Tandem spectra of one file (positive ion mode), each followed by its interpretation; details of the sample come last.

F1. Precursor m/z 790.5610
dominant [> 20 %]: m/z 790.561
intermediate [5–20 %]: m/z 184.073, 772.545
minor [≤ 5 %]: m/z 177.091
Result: Ion formula probably C42H81NO10P+. This scan alone may not settle the call. Estimated probability 0.74. Elutes at 204 s.
Peak formulas, by exact mass: m/z 177.091 C11H13O2+; m/z 184.073 C5H15NO4P+; m/z 790.561 precursor

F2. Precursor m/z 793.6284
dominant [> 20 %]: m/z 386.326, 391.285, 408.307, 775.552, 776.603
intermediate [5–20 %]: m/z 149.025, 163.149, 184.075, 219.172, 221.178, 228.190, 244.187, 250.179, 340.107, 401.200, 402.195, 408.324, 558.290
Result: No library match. No confident formula. Mass differences fit NH3 to 776.603. Low-mass fragments fit 163.149 C12H19+. Elutes at 204 s.

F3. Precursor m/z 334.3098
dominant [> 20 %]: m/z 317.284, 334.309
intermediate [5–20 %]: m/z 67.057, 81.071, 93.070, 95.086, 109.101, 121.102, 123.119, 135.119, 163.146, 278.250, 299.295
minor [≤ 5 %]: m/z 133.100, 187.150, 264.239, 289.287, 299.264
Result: Composition C22H40NO+; not identified further. This scan alone may not settle the call. Estimated probability 0.92. Elutes at 206 s.
Peak formulas, by exact mass: m/z 81.071 C6H9+; m/z 93.070 C7H9+; m/z 95.086 C7H11+; m/z 109.101 C8H13+; m/z 121.102 C9H13+; m/z 278.250 C18H32NO+ (C4H8 lost); m/z 317.284 C22H37O+ (NH3 lost); m/z 334.309 precursor

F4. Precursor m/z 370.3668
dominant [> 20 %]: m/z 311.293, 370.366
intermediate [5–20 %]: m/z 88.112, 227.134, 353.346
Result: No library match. No confident formula. Mass differences fit C3H9N to 311.293. Low-mass fragments fit 88.112 C5H14N+. Elutes at 206 s.

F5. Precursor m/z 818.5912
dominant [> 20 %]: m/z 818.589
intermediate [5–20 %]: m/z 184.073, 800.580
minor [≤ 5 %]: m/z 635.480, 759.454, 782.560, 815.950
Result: Likely formula C44H84NO10P ([M+H]+, ion C44H85NO10P+). Class: Glycerophospholipids. This scan alone may not settle the call. Estimated probability 0.74. Elutes at 250 s.
Peak formulas, by exact mass: m/z 184.073 C5H15NO4P+; m/z 800.580 C44H83NO9P+ (H2O lost); m/z 818.589 precursor

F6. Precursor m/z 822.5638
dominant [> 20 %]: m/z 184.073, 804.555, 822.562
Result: Likely the lipid PC 38:6;O (C46H80NO9P, [M+H]+). Estimated probability 0.83. Elutes at 250 s.
Peak formulas, by exact mass: m/z 184.073 C5H15NO4P+; m/z 804.555 C46H79NO8P+ (H2O lost); m/z 822.562 precursor

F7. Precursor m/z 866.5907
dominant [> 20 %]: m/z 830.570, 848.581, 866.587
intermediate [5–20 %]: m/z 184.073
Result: Tentatively the lipid PC 40:6;O2 (C48H84NO10P, [M+H]+). Estimated probability 0.59. Elutes at 261 s.
Peak formulas, by exact mass: m/z 184.073 C5H15NO4P+; m/z 830.570 C48H81NO8P+ (2 H2O lost); m/z 848.581 C48H83NO9P+ (H2O lost); m/z 866.587 precursor

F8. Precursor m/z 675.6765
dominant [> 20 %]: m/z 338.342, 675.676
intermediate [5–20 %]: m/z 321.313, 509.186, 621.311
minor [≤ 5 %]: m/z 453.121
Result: Ion formula probably C44H87N2O2+. Another ion of the same compound would help confirm this. Estimated probability 0.54. Elutes at 281 s.
Peak formulas, by exact mass: m/z 338.342 C22H44NO+; m/z 675.676 precursor

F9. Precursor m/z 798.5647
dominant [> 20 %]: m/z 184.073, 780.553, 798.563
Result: Likely formula C44H80NO9P ([M+H]+, ion C44H81NO9P+). Estimated probability 0.89. Elutes at 286 s.
Peak formulas, by exact mass: m/z 184.073 C5H15NO4P+; m/z 780.553 C44H79NO8P+ (H2O lost); m/z 798.563 precursor

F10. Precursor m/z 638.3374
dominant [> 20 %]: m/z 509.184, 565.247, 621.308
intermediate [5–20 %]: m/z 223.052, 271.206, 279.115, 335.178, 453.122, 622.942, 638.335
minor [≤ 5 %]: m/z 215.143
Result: Ion formula probably C33H54NO7P2+. Estimated probability 0.59. Elutes at 291 s.
Structure candidates for C33H50O7P2 [M+NH4]+, most likely first: CC(C)(C)c1ccc(OP2OCC3(CO2)COP(=O)(Oc2ccc(C(C)(C)C)cc2C(C)(C)C)OC3)c(C(C)(C)C)c1 (0.39); other (0.61)
Peak formulas, by exact mass: m/z 215.143 C15H19O+; m/z 223.052 C11H12O3P+; m/z 271.206 C19H27O+; m/z 279.115 C15H20O3P+; m/z 335.178 C19H28O3P+; m/z 453.122 C21H27O7P2+ (C12H27N lost); m/z 509.184 C25H35O7P2+ (C8H19N lost); m/z 565.247 C29H43O7P2+ (C4H11N lost); m/z 621.308 C33H51O7P2+ (NH3 lost); m/z 638.335 precursor

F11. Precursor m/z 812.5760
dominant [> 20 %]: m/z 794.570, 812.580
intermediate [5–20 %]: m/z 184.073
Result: Likely formula C45H82NO9P ([M+H]+, ion C45H83NO9P+). Class: Glycerophospholipids. This scan alone may not settle the call. Estimated probability 0.77. Elutes at 307 s.
Peak formulas, by exact mass: m/z 184.073 C5H15NO4P+; m/z 794.570 C45H81NO8P+ (H2O lost); m/z 812.580 precursor

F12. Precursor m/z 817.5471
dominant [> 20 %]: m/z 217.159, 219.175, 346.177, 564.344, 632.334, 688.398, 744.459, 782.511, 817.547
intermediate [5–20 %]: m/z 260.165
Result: Likely formula C48H69N3O7 ([M+NH4]+, ion C48H73N4O7+). Class: Benzene and substituted derivatives. Estimated probability 0.74. Elutes at 319 s.
Structure candidates for C48H69N3O7 [M+NH4]+, most likely first: CC(C)(C)c1cc(Cn2c(=O)n(Cc3cc(C(C)(C)C)c(O)c(C(C)(C)C)c3)c(=O)n(C(O)c3cc(C(C)(C)C)c(O)c(C(C)(C)C)c3)c2=O)cc(C(C)(C)C)c1O (in silico) (0.12); CC(C)(C)c1cc(Cn2c(=O)n(Cc3cc(C(C)(C)C)c(O)c(C(C)(C)C)c3)c(=O)n(Cc3cc(C(C)(C)C)c(O)c(C(C)(C)CO)c3)c2=O)cc(C(C)(C)C)c1O (in silico) (0.04); other (0.84)
Peak formulas, by exact mass: m/z 217.159 C15H21O+; m/z 219.175 C15H23O+; m/z 260.165 C16H22NO2+; m/z 346.177 C18H24N3O4+; m/z 564.344 C33H46N3O5+; m/z 632.334 C36H46N3O7+ (C12H27N lost); m/z 688.398 C40H54N3O7+ (C8H19N lost); m/z 744.459 C44H62N3O7+ (C4H11N lost); m/z 782.511 C48H68N3O6+ (H2O + NH3 lost); m/z 817.547 precursor

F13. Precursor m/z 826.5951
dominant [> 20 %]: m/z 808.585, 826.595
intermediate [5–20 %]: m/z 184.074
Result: Likely formula C46H84NO9P ([M+H]+, ion C46H85NO9P+). Class: Glycerophospholipids. Estimated probability 0.84. Elutes at 319 s.
Peak formulas, by exact mass: m/z 184.074 C5H15NO4P+; m/z 808.585 C46H83NO8P+ (H2O lost); m/z 826.595 precursor

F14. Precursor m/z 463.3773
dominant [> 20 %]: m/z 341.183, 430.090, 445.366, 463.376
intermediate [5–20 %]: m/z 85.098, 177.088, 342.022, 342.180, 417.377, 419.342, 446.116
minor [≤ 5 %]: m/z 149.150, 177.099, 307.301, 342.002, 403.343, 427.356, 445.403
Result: Ion formula probably C29H51O4+. Elutes at 320 s.

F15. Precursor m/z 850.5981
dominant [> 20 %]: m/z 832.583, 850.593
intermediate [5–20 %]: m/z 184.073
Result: Likely the lipid PC 40:6;O (C48H84NO9P, [M+H]+). Estimated probability 0.86. Elutes at 322 s.
Peak formulas, by exact mass: m/z 184.073 C5H15NO4P+; m/z 832.583 C48H83NO8P+ (H2O lost); m/z 850.593 precursor

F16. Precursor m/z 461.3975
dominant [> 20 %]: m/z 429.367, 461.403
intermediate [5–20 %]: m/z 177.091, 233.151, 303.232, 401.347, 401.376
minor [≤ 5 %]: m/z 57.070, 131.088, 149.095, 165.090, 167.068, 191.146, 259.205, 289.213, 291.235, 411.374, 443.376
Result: Ion formula probably C30H53O3+. This scan alone may not settle the call. Elutes at 328 s.

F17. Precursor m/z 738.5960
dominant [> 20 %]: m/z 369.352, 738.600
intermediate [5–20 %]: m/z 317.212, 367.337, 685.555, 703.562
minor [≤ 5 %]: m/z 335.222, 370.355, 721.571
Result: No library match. Candidate ion formulas, none certain: C42H80N3O7+ (90% of fragment height). Elutes at 436 s.

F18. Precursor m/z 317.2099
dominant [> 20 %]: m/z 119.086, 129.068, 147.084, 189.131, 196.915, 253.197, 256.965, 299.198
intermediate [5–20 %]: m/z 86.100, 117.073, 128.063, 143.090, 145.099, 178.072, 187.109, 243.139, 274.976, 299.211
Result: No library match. No confident formula. Low-mass fragments fit 119.086 C9H11+. Elutes at 468 s.

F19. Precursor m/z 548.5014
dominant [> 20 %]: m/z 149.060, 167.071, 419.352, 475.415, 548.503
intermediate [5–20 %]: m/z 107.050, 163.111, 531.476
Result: [M+NH4]+ of C35H62O3; probably Irganox 1076, CCCCCCCCCCCCCCCCCCOC(=O)CCc1cc(C(C)(C)C)c(O)c(C(C)(C)C)c1 or a near isomer. Estimated probability 0.87. Elutes at 500 s.
Structure candidates for C35H62O3 [M+NH4]+, most likely first: Irganox 1076, CCCCCCCCCCCCCCCCCCOC(=O)CCc1cc(C(C)(C)C)c(O)c(C(C)(C)C)c1 (0.39); octadecyl 3-(2,3-ditert-butyl-4-hydroxyphenyl)propanoate, CCCCCCCCCCCCCCCCCCOC(=O)CCc1ccc(O)c(C(C)(C)C)c1C(C)(C)C (0.03); other (0.58)
Peak formulas, by exact mass: m/z 107.050 C7H7O+; m/z 149.060 C9H9O2+; m/z 163.111 C11H15O+; m/z 167.071 C9H11O3+; m/z 419.352 C27H47O3+ (C8H19N lost); m/z 475.415 C31H55O3+ (C4H11N lost); m/z 531.476 C35H63O3+ (NH3 lost); m/z 548.503 precursor

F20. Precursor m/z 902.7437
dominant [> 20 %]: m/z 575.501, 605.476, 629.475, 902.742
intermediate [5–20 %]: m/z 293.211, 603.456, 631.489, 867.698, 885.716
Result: Ion formula probably C55H100NO8+. Elutes at 527 s.
Peak formulas, by exact mass: m/z 293.211 C18H29O3+; m/z 575.501 C37H67O4+; m/z 605.476 C37H65O6+; m/z 629.475 C39H65O6+; m/z 885.716 C55H97O8+ (NH3 lost); m/z 902.742 precursor

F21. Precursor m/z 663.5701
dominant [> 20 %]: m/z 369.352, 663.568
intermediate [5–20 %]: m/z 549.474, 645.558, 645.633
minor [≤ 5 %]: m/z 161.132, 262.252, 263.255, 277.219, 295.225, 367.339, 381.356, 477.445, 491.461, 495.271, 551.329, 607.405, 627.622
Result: Ion formula probably C45H75O3+. Another ion of the same compound would help confirm this. Elutes at 528 s.

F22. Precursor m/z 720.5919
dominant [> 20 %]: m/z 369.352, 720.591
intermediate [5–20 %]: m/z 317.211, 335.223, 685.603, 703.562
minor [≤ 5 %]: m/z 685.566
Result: Tentatively CCCCCC(O)C=CC1C(=O)C=CC1CC=CCCCC(=O)OC1CCC2(C)C(=CCC3C2CCC2(C)C(C(C)CCCC(C)C)CCC32)C1 (C47H74O4, [M+NH4]+). Class: Steroids and steroid derivatives. Estimated probability 0.61. Elutes at 546 s.
Structure candidates for C47H74O4 [M+NH4]+, most likely first: CCCCCC(O)C=CC1C(=O)C=CC1CC=CCCCC(=O)OC1CCC2(C)C(=CCC3C2CCC2(C)C(C(C)CCCC(C)C)CCC32)C1 (0.61); other (0.39)
Peak formulas, by exact mass: m/z 317.211 C20H29O3+; m/z 335.223 C20H31O4+; m/z 369.352 C27H45+; m/z 720.591 precursor

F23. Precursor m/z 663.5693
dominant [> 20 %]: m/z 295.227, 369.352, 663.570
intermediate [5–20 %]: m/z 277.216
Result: Likely formula C45H74O3 ([M+H]+, ion C45H75O3+). Class: Steroids and steroid derivatives. Estimated probability 1.00. Elutes at 572 s.
Structure candidates for C45H74O3 [M+H]+, most likely first: CCCCCc1oc(CCCCCCC(=O)OC2CCC3(C)C(=CCC4C3CCC3(C)C(C(C)CCCC(C)C)CCC43)C2)c(C)c1C (0.14); other (0.86)
Peak formulas, by exact mass: m/z 277.216 C18H29O2+; m/z 295.227 C18H31O3+; m/z 369.352 C27H45+; m/z 663.570 precursor

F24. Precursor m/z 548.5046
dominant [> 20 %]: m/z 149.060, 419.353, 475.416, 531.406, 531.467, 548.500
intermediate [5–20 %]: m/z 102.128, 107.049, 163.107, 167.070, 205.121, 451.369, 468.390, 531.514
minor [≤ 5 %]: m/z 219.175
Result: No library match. No confident formula. Low-mass fragments fit 163.107 C6H15N2O3+, 102.128 C6H16N+. Elutes at 668 s.

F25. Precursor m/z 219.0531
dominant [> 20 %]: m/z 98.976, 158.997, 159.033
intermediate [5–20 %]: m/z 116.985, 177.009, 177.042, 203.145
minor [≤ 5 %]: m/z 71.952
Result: Reads as metal adduct ion. Estimated probability 0.60. Elutes at 679 s.

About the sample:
Source: Rattus norvegicus
Study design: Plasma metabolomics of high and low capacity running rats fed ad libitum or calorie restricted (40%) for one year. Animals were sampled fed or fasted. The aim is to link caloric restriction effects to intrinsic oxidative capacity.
Time: 52 weeks of diet
Material: plasma
Method: reversed phase LC-QTOF
Genotype: high capacity runner
Feeding state: Fast
Treatment: ad libitum feeding
Project: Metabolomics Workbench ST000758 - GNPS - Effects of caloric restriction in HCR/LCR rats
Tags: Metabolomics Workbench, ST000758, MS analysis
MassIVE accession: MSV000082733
